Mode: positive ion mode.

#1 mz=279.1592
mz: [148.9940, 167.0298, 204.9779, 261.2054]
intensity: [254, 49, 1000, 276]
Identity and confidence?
Composition C16H23O4+; not identified further. A better scan would help confirm this. Some main peaks are unassigned, so the spectrum may be mixed. Eluted at 13.1 min.

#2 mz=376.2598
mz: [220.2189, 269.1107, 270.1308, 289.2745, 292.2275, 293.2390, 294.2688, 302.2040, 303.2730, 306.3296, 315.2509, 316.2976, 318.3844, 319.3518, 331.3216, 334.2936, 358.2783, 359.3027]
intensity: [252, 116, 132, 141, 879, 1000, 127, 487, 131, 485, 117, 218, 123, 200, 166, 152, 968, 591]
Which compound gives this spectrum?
Best ion formula, uncertain: C21H34N3O3+. A better scan would help confirm this. Eluted at 12.9 min.

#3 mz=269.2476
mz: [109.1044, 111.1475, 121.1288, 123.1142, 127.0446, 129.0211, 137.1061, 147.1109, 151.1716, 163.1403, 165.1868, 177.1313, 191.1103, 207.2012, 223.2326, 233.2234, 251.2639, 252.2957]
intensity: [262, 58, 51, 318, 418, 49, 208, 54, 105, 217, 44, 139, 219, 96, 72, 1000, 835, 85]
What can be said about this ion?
Composition C17H33O2+; not identified further. A better scan would help confirm this. Some main peaks are unassigned, so the spectrum may be mixed. Eluted at 13.4 min.

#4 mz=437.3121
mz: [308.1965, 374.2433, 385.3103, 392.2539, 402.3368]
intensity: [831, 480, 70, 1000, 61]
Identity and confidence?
Best ion formula, uncertain: C23H41N4O4+. Eluted at 13.4 min.
Fragment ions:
- 308.1965 = C16H26N3O3+
- 374.2433 = C21H32N3O3+
- 392.2539 = C21H34N3O4+

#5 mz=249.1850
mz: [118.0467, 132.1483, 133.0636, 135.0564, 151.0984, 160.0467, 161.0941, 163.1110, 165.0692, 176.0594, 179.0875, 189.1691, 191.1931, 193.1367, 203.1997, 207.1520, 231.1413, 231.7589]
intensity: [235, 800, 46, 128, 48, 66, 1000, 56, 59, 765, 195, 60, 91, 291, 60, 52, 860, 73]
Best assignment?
Composition C16H25O2+; not identified further. A better scan would help confirm this. Some main peaks are unassigned, so the spectrum may be mixed. Eluted at 13.0 min.

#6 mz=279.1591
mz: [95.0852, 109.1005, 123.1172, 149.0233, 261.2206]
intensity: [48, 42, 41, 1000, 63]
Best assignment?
[M+H]+ of C16H22O4; a weak lead is Dibutyl phthalate, CCCCOC(=O)c1ccccc1C(=O)OCCCC or something close to it. Eluted at 14.1 min.
Structure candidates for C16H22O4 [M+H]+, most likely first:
- Dibutyl phthalate, CCCCOC(=O)c1ccccc1C(=O)OCCCC (0.50)
- Diisobutyl phthalate, CC(C)COC(=O)c1ccccc1C(=O)OCC(C)C (0.07)
- MEHP, CCCCC(CC)COC(=O)c1ccccc1C(=O)O (0.05)
- not listed (0.38)
Fragment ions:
- 95.0852 = C7H11+
- 109.1005 = C8H13+
- 123.1172 = C9H15+
- 149.0233 = C8H5O3+

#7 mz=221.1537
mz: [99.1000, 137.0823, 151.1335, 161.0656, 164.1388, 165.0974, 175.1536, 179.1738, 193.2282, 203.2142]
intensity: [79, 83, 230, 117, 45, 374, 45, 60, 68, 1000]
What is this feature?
Composition C14H21O2+; not identified further. A better scan would help confirm this. Some main peaks are unassigned, so the spectrum may be mixed. Eluted at 13.7 min.

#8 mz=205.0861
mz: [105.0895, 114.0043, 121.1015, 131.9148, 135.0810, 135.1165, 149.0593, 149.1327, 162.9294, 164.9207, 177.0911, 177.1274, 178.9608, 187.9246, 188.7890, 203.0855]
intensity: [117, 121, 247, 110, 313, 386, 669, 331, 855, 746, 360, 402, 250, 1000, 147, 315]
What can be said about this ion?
Best ion formula, uncertain: C12H13O3+. This spectrum alone may not be enough to confirm it. Eluted at 14.2 min.

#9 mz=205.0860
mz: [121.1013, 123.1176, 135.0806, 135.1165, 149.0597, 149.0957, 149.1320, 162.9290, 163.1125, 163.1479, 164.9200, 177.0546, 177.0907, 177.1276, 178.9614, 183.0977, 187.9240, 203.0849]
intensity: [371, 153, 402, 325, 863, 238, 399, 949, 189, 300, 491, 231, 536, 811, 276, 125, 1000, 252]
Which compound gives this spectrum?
Best ion formula, uncertain: C12H13O3+. This spectrum alone may not be enough to confirm it. Eluted at 13.2 min.

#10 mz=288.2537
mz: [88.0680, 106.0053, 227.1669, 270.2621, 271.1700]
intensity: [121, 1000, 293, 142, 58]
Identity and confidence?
Composition C16H34NO3+; not identified further. A better scan would help confirm this. Eluted at 12.7 min.

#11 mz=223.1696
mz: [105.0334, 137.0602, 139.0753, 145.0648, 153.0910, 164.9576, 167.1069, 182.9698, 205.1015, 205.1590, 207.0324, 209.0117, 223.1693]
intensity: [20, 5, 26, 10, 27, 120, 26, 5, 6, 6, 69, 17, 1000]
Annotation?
Best ion formula, uncertain: C14H23O2+. Eluted at 12.4 min.

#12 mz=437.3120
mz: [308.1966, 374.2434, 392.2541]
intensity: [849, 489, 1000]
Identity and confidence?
Best ion formula, uncertain: C23H41N4O4+. Eluted at 14.4 min.
Fragment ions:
- 308.1966 = C16H26N3O3+
- 374.2434 = C21H32N3O3+
- 392.2541 = C21H34N3O4+

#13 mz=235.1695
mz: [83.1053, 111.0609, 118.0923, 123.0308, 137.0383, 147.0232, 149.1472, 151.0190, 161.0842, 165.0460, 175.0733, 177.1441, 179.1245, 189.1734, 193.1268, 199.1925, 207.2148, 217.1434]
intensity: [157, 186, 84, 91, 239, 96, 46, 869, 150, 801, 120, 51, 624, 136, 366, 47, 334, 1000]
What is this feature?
Composition C15H23O2+; not identified further. A better scan would help confirm this. Some main peaks are unassigned, so the spectrum may be mixed. Eluted at 13.9 min.

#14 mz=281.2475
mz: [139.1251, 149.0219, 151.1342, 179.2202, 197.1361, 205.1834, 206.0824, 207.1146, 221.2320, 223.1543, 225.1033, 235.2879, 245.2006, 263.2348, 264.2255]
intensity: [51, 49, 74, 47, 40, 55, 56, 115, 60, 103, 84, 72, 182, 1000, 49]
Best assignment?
Best ion formula, uncertain: C18H33O2+. Eluted at 13.7 min.

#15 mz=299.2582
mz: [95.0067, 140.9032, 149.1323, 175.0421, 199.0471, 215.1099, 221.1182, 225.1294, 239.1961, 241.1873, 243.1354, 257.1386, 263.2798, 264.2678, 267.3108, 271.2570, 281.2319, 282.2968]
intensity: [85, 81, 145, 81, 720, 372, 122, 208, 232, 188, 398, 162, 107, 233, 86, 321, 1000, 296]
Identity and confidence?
Best ion formula, uncertain: C18H35O3+. Some main peaks are unassigned, so the spectrum may be mixed. Eluted at 13.8 min.

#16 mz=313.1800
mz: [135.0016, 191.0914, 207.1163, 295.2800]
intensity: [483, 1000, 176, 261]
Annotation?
Composition C20H25O3+; not identified further. A better scan would help confirm this. Some main peaks are unassigned, so the spectrum may be mixed. Eluted at 13.9 min.

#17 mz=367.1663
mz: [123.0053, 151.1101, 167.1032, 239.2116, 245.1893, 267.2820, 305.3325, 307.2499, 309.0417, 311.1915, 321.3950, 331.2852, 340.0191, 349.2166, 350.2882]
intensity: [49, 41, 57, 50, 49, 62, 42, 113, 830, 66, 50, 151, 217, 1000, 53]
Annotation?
Best ion formula, uncertain: C22H19N6+. A better scan would help confirm this. Some main peaks are unassigned, so the spectrum may be mixed. Eluted at 14.6 min.

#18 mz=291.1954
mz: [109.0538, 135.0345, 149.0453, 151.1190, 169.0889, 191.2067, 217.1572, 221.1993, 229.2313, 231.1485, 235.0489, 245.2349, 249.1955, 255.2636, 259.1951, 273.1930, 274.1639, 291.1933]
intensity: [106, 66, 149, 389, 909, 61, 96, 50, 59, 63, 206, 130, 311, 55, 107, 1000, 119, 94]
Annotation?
Composition C18H27O3+; not identified further. A better scan would help confirm this. Some main peaks are unassigned, so the spectrum may be mixed. Eluted at 12.6 min.

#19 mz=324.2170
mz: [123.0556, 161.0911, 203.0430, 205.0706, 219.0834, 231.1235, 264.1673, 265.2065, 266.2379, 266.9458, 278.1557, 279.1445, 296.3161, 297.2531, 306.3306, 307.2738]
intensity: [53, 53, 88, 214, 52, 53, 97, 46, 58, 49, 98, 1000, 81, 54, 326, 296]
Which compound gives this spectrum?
Best ion formula, uncertain: C18H30NO4+. Eluted at 13.8 min.

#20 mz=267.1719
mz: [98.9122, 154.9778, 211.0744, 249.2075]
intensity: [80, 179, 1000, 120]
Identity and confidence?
Best ion formula, uncertain: C12H28O4P+. Some main peaks are unassigned, so the spectrum may be mixed. Eluted at 13.6 min.

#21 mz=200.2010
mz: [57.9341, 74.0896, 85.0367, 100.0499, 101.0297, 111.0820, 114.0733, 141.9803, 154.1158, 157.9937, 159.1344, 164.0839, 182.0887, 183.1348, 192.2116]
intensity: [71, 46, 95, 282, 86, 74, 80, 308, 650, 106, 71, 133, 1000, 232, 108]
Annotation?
Best ion formula, uncertain: C12H26NO+. Some main peaks are unassigned, so the spectrum may be mixed. Eluted at 13.3 min.

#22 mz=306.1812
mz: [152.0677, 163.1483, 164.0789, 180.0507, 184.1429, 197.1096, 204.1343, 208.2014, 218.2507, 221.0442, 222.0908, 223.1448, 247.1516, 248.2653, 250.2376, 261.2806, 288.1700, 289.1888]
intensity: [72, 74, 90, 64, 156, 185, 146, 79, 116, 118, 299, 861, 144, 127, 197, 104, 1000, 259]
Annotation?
Ion C16H24N3O3+, likely [M+H]+ of C16H23N3O3; structure open. Eluted at 13.4 min.
Fragment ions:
- 163.1483 = C12H19+
- 204.1343 = C8H18N3O3+
- 223.1448 = C12H19N2O2+
- 288.1700 = C16H22N3O2+

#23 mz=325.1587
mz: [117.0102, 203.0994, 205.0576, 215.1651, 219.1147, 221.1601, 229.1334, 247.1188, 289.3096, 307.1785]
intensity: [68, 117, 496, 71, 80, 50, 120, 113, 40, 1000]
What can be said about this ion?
Composition C24H21O+; not identified further. A better scan would help confirm this. Some main peaks are unassigned, so the spectrum may be mixed. Eluted at 13.3 min.

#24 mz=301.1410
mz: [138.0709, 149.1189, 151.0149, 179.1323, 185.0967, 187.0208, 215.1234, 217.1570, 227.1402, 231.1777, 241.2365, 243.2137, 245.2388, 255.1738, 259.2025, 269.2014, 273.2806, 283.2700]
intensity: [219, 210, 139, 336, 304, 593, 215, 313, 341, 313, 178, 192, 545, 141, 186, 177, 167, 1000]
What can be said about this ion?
Best ion formula, uncertain: C16H22NaO4+. Some main peaks are unassigned, so the spectrum may be mixed. Eluted at 13.8 min.

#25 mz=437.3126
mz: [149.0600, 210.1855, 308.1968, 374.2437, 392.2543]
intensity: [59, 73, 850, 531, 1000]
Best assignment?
Best ion formula, uncertain: C23H41N4O4+. Eluted at 12.4 min.
Fragment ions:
- 149.0600 = C9H9O2+
- 210.1855 = C13H24NO+
- 308.1968 = C16H26N3O3+
- 374.2437 = C21H32N3O3+
- 392.2543 = C21H34N3O4+

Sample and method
Organism: Homo sapiens
MS platform: LTQ Orbitrap Velos
Treatment: icMERS-CoV infection
Method: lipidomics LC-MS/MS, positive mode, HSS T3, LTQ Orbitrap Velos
Time: 0 h
Material: primary lung fibroblasts
Title: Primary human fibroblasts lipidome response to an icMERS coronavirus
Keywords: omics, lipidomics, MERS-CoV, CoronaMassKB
